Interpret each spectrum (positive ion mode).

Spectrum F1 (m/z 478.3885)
strong (>30%): 461.389 461.362 [C29H49O4+] 419.360 401.344 [C27H45O2+] 397.350 [C28H45O+] 285.270 259.170 [C17H23O2+] 229.189 221.085 217.194 [C16H25+] 207.034 187.149 [C14H19+] 163.148 [C12H19+] 161.135 149.133 [C11H17+] 147.118 [C11H15+] 147.081 [C10H11O+] 135.113 121.104 119.086 [C9H11+] 109.102 [C8H13+] 107.086 [C8H11+] 107.049 [C7H7O+] 95.087 [C7H11+] 81.070 [C6H9+] 79.057
medium (5-30%): 425.361 [C26H49O4+] 297.092 267.000 215.177 101.064 97.101 [C7H13+] 93.078 91.055 [C7H7+] 83.087 [C6H11+] 69.070 [C5H9+]
Call: Tentative composition C29H52NO4+. A better scan would help confirm this. Estimated probability 0.86. Eluted at 567 s.

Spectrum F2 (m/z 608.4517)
strong (>30%): 429.370 [C29H49O2+] 411.363 [C29H47O+] 299.317
medium (5-30%): 608.460 [C35H62NO7+ (precursor)] 590.505 573.414 [C35H57O6+] 393.351 353.308 310.308 [C20H40NO+] 298.313 [C19H40NO+] 293.211 [C18H29O3+] 284.292 255.211 [C19H27+] 253.201 175.115 149.131
weak (<5%): 311.325 311.312 281.230 225.165 161.141 157.101 [C12H13+] 145.101 [C11H13+] 135.118 83.085
Call: Tentative composition C35H62NO7+. A better scan would help confirm this. Estimated probability 0.77. Eluted at 569 s.

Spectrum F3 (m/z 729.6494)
strong (>30%): 729.652 [C46H85N2O4+ (precursor)] 693.629 [C46H81N2O2+]
medium (5-30%): 711.640 [C46H83N2O3+] 429.386 [C28H49N2O+] 412.358 [C28H46NO+] 401.355 [C26H45N2O+] 384.327 [C26H42NO+]
weak (<5%): 383.335
Call: C46H85N2O4+; most likely C46H84N2O4 as [M+H]+. No structure assigned. Estimated probability 0.72. Eluted at 569 s.

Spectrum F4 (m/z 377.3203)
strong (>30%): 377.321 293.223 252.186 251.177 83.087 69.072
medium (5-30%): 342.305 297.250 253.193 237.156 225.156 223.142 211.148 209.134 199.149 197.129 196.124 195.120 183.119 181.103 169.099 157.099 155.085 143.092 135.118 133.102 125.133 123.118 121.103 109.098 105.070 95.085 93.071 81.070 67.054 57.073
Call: Tentative composition C28H41+. A better scan would help confirm this. Some main peaks are unassigned, so the spectrum may be mixed. Eluted at 569 s.

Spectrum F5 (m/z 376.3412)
strong (>30%): 341.306 [C21H41O3+]
medium (5-30%): 285.275 267.264 249.256 [C18H33+] 151.148 [C11H19+] 111.120 109.103 97.102 [C7H13+] 95.087 [C7H11+] 85.104 83.086 [C6H11+] 81.072 71.088 67.057 57.073
weak (<5%): 341.332 250.165 123.113 103.072 69.071
Call: Tentative composition C21H46NO4+. Another ion of the same compound would help confirm this. Estimated probability 0.74. Eluted at 567 s.

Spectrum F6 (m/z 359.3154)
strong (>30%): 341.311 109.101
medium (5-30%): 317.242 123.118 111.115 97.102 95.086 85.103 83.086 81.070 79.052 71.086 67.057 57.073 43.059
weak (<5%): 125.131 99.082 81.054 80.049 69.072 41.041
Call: Ion formula C21H43O4+; adduct and structure open. Some main peaks are unassigned, so the spectrum may be mixed. Eluted at 567 s.

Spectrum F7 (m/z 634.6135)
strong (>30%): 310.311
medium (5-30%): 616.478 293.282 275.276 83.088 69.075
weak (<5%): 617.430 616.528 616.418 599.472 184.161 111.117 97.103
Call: Candidate ion formulas, none certain: C41H80NO3+ (45% of fragment height). Top candidate: [M+H]+ of C41H79NO3. Assuming C41H80NO3+: main product ions: 310.311 C20H40NO+, 293.282 C20H37O+, 275.276 C20H35+. Eluted at 568 s.

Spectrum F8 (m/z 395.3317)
strong (>30%): 395.329 [C28H43O+ (precursor)] 377.325 [C28H41+] 251.179 [C19H23+] 69.072
medium (5-30%): 377.346 325.250 [C23H33O+] 311.235 [C22H31O+] 307.243 [C23H31+] 293.226 [C22H29+] 271.203 269.200 265.192 253.195 [C19H25+] 237.162 [C18H21+] 225.163 [C17H21+] 223.147 [C17H19+] 213.164 [C16H21+] 211.149 [C16H19+] 209.133 [C16H17+] 199.145 197.130 196.121 195.114 187.146 185.133 [C14H17+] 183.119 [C14H15+] 171.119 169.102 [C13H13+] 159.116 [C12H15+] 157.100 [C12H13+] 143.086 [C11H11+] 125.135 109.103 [C8H13+] 95.086 [C7H11+] 83.087 [C6H11+] 81.070 [C6H9+]
Call: C28H43O+; most likely C28H42O as [M+H]+. No structure assigned. Estimated probability 0.74. Eluted at 568 s.
Possible structures (probability): CC(C)C(C)C=CC(C)C1CC=C2C3=C(CCC21C)C1(C)CCC(O)CC1=CC3 as [M+H]+, p=0.34; Cerevisterol, CC(C)C(C)C=CC(C)C1CCC2C3=CC(O)C4(O)CC(O)CCC4(C)C3CCC21C as [M+H-2H2O]+, p=0.14; not listed, p=0.52

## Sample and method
Source given for the study: unidentified soil organisms
Mass spectrometer: TripleTOF 5600
Material: soil
Method: positive mode, TripleTOF 5600
Dataset: Nitrogen deposition soil samples
Tags: untargeted soil metabolomics
